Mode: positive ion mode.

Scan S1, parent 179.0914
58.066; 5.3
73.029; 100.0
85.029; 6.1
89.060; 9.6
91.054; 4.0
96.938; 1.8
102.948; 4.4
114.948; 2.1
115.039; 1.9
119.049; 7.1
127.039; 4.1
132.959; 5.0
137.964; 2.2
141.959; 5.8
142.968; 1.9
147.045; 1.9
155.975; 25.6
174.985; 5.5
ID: Best ion formula, uncertain: C7H15O5+. RT = 552 s.
Assigned peaks: m/z 73.029 C3H5O2+ | m/z 85.029 C4H5O2+ (C3H10O3 lost) | m/z 89.060 C4H9O2+ (C3H6O3 lost) | m/z 127.039 C6H7O3+ (CH8O2 lost)
Candidates for C7H14O5 [M+H]+, with the chance of each: 2-ethoxyoxane-3,4,5-triol, CCOC1OCC(O)C(O)C1O, p=14% | OCCOCCOC1OCCO1 (in silico), p=7% | 2-[2-(2-hydroxyethoxy)ethoxy]ethyl formate, O=COCCOCCOCCO, p=4% | 4-(1,3-dioxolan-2-yl)butane-1,2,3-triol, OCC(O)C(O)CC1OCCO1, p=4% | none of these, p=71%

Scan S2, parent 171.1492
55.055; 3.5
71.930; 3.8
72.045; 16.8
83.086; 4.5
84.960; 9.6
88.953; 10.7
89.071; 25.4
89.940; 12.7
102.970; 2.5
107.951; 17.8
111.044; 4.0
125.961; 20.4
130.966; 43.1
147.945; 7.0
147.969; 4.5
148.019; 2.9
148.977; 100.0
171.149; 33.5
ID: Best ion formula, uncertain: C9H19N2O+. Much of the strong signal is not assigned to this ion. RT = 543 s

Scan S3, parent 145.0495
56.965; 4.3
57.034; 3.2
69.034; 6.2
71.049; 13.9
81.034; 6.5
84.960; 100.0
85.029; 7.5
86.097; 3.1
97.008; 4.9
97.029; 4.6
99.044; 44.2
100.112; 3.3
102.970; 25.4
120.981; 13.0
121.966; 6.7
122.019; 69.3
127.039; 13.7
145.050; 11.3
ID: Best ion formula, uncertain: C6H9O4+. Possibly formed in the source. Much of the strong signal is not assigned to this ion. RT = 547 s

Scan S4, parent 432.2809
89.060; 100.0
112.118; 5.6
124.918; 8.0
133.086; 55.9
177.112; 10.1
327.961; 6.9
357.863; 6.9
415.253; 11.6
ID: [M+NH4]+ of C18H38O10, probably Nonaethylene glycol, OCCOCCOCCOCCOCCOCCOCCOCCOCCO. RT = 549 s.
Assigned peaks: m/z 89.060 C4H9O2+ | m/z 133.086 C6H13O3+ | m/z 177.112 C8H17O4+ | m/z 415.253 C18H39O10+ (NH3 lost)
Candidates for C18H38O10 [M+NH4]+, with the chance of each: Nonaethylene glycol, OCCOCCOCCOCCOCCOCCOCCOCCOCCO, p=86% | none of these, p=14%

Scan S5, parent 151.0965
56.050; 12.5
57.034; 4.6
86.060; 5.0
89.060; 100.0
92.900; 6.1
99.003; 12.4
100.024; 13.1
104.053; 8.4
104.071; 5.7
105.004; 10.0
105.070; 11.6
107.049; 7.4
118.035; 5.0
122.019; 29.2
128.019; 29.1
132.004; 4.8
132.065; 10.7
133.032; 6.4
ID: [M+H]+ of C6H14O4; a weak lead is Triethylene glycol, OCCOCCOCCO or something close to it. Much of the strong signal is not assigned to this ion. RT = 551 s

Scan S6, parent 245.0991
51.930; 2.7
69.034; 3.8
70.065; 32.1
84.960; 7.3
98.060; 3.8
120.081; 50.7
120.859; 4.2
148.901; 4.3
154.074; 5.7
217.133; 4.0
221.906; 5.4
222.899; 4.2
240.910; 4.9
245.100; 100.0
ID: Likely inorganic or metal-containing ion. A better scan would help confirm this. RT = 540 s

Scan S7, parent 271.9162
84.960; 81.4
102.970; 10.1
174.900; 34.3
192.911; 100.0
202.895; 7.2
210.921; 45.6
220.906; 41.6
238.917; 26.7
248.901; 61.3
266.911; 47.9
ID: Likely inorganic or metal-containing ion. RT = 541 s

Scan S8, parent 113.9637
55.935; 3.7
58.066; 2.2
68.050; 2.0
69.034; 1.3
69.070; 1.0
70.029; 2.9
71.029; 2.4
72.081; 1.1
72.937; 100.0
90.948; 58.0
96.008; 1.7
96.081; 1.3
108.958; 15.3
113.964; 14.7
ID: Likely iron adduct ion: FeC2H4NO+. RT = 546 s

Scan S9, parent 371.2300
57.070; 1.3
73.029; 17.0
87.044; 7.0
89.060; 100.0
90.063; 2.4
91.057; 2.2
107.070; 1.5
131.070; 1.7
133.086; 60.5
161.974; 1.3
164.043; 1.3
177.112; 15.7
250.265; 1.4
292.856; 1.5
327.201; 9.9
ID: Low-mass fragments fit 133.086 C6H13O3+, 89.060 C4H9O2+, 87.044 C4H7O2+, 73.029 C3H5O2+. RT = 549 s

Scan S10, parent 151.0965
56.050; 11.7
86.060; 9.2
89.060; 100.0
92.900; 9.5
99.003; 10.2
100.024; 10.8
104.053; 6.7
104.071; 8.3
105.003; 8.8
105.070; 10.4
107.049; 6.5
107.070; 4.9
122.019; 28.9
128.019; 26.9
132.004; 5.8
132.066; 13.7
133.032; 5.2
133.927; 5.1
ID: [M+H]+ of C6H14O4; a weak lead is Triethylene glycol, OCCOCCOCCO or something close to it. RT = 541 s

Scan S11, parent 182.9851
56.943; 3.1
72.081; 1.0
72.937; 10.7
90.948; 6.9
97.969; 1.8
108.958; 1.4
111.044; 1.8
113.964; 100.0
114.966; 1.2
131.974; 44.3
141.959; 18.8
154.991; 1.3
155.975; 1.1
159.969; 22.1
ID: Likely inorganic or metal-containing ion. RT = 547 s

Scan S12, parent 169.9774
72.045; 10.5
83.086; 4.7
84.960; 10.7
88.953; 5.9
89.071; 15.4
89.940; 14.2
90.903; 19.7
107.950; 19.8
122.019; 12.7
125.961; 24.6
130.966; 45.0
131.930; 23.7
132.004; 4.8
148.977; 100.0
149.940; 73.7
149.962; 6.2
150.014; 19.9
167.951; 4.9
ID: Likely inorganic or metal-containing ion. RT = 547 s

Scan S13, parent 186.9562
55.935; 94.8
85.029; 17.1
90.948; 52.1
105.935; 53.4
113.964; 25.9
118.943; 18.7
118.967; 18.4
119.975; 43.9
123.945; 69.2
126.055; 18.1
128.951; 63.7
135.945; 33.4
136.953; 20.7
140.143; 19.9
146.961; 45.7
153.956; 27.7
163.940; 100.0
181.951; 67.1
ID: Likely inorganic or metal-containing ion. RT = 549 s

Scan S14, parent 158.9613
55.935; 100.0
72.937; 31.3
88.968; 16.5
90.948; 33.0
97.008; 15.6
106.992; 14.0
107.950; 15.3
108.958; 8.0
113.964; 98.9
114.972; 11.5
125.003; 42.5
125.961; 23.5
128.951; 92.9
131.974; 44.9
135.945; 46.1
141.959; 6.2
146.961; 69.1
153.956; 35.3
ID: Likely inorganic or metal-containing ion. RT = 546 s

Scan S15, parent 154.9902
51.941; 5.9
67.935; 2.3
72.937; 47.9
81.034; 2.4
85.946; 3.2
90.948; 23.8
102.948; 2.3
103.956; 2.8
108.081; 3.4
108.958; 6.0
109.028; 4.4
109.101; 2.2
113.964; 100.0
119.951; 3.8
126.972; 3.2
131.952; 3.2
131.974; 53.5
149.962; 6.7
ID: Likely inorganic or metal-containing ion. RT = 542 s

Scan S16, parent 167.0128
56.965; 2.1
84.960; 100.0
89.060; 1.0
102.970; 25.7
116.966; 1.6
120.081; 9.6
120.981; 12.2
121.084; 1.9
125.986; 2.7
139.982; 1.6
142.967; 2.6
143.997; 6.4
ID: Likely calcium adduct ion: CaC5H7N2O2+. RT = 548 s

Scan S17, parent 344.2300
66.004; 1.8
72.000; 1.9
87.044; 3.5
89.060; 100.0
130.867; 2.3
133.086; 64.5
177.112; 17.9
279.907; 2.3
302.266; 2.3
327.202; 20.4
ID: Low-mass fragments fit 133.086 C6H13O3+, 89.060 C4H9O2+. RT = 547 s

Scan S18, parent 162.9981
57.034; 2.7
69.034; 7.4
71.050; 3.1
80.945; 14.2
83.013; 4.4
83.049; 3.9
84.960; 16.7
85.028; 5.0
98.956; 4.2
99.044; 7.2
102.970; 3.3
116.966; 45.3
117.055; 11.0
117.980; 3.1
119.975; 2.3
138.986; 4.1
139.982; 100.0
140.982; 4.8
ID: Likely inorganic or metal-containing ion. A better scan would help confirm this. RT = 542 s

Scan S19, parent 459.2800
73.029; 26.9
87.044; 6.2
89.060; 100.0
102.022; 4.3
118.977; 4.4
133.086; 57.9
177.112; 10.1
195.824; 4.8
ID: Likely decaethylene glycol, OCCOCCOCCOCCOCCOCCOCCOCCOCCOCCO or a close isomer (C20H42O11, [M+H]+). Class: Organooxygen compounds. RT = 551 s.
Assigned peaks: m/z 73.029 C3H5O2+ | m/z 87.044 C4H7O2+ | m/z 89.060 C4H9O2+ | m/z 133.086 C6H13O3+ | m/z 177.112 C8H17O4+
Candidates for C20H42O11 [M+H]+, with the chance of each: decaethylene glycol, OCCOCCOCCOCCOCCOCCOCCOCCOCCOCCO, p=46% | none of these, p=54%

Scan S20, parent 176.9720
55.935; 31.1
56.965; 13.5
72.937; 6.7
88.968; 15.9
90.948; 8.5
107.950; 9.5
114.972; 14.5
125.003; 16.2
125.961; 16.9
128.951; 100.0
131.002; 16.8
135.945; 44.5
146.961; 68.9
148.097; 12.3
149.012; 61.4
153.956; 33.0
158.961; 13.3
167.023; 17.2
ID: Likely inorganic or metal-containing ion. RT = 544 s

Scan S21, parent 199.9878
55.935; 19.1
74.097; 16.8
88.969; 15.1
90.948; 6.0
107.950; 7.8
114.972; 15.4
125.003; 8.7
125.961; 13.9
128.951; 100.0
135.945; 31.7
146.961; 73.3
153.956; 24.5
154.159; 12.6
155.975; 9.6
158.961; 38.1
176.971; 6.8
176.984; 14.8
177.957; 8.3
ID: Likely inorganic or metal-containing ion. RT = 550 s

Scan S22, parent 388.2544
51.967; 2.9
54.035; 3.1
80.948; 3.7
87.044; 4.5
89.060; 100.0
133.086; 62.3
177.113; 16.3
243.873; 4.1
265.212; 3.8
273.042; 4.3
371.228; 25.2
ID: [M+NH4]+ of C16H34O9, probably Octaethylene glycol, OCCOCCOCCOCCOCCOCCOCCOCCO. RT = 543 s.
Assigned peaks: m/z 87.044 C4H7O2+ | m/z 89.060 C4H9O2+ | m/z 133.086 C6H13O3+ | m/z 177.113 C8H17O4+ | m/z 371.228 C16H35O9+ (NH3 lost)
Candidates for C16H34O9 [M+NH4]+, with the chance of each: Octaethylene glycol, OCCOCCOCCOCCOCCOCCOCCOCCO, p=90% | none of these, p=10%

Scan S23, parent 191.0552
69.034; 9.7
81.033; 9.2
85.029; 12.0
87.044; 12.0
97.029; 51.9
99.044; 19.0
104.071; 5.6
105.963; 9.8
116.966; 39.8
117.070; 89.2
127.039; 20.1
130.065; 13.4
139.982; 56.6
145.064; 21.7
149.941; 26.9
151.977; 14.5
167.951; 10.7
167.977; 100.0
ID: The ion is C7H11O6+. A better scan would help confirm this. Much of the strong signal is not assigned to this ion. RT = 546 s

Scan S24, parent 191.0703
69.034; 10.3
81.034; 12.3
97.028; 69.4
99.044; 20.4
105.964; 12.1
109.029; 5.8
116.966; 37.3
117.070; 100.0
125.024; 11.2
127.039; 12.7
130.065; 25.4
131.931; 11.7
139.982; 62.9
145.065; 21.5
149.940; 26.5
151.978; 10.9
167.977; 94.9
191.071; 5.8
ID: Neutral losses: CH2O2 to 145.065, C2H2O3 to 117.070. Low-mass fragments fit 130.065 C9H8N+, 127.039 C6H7O3+, 125.024 C6H5O3+, 117.070 C9H9+, 109.029 C6H5O2+, 97.028 C5H5O2+, 81.034 C5H5O+, 69.034 C4H5O+. RT = 542 s

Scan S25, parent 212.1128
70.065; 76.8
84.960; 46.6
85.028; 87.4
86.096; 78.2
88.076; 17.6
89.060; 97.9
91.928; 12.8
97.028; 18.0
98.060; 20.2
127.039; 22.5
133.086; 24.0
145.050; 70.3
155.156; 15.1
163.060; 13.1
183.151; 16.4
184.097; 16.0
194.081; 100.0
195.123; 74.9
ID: Best ion formula, uncertain: C7H18NO6+. RT = 549 s.
Assigned peaks: m/z 85.028 C4H5O2+ | m/z 89.060 C4H9O2+ | m/z 97.028 C5H5O2+ | m/z 127.039 C6H7O3+ (CH11NO3 lost) | m/z 133.086 C6H13O3+ (CH5NO3 lost) | m/z 145.050 C6H9O4+ (CH9NO2 lost) | m/z 163.060 C6H11O5+ (CH7NO lost)

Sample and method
Source given for the study: environmental samples
Acquired on: Q Exactive
Preparation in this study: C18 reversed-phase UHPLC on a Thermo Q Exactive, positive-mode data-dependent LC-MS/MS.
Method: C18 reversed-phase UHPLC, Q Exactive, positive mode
Study: EMP 500 Metabolomics
